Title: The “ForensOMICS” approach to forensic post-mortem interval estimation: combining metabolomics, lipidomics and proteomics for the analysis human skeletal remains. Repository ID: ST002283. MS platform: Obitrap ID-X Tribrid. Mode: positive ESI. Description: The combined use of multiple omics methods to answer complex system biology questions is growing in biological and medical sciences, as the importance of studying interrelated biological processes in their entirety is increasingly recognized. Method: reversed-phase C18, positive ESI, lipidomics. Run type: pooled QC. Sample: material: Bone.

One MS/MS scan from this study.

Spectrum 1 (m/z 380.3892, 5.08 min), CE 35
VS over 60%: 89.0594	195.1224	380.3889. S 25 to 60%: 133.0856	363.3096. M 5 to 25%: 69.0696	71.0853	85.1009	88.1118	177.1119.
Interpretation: Fragments with one fitting formula: 133.0856 C6H13O3+, 89.0594 C4H9O2+, 88.1118 C5H14N+, 85.1009 C6H13+, 71.0853 C5H11+, 69.0696 C5H9+. Possible markers: 133.0856 (polyethylene glycol unit), 89.0594 (polyethylene glycol unit). The spectrum may be mixed.
